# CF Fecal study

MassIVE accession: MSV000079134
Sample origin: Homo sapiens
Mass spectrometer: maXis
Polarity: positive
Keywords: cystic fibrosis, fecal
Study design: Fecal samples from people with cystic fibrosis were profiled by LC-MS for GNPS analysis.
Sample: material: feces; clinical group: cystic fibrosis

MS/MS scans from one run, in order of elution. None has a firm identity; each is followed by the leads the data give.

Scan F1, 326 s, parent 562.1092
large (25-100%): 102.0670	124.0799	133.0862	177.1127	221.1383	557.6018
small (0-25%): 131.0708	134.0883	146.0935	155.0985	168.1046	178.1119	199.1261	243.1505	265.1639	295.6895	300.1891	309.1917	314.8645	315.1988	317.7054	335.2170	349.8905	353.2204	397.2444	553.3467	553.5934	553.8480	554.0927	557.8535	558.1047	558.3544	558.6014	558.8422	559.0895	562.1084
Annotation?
No formula scored well. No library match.

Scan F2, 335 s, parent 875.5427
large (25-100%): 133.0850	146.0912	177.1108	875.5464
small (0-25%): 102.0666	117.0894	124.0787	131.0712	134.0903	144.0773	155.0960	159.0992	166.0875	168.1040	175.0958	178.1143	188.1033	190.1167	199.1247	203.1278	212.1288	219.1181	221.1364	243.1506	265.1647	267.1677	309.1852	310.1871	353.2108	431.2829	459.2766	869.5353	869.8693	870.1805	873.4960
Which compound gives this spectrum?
No formula scored well. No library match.

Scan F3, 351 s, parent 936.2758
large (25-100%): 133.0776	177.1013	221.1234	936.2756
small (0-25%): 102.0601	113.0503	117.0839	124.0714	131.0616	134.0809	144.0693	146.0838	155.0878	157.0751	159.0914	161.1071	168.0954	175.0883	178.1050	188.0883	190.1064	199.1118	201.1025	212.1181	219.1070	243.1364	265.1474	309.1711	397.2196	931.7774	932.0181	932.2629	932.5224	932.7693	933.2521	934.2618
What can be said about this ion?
Fragments with one fitting formula: 161.1071 C10H13N2+, 157.0751 C10H9N2+. No formula scored well. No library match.
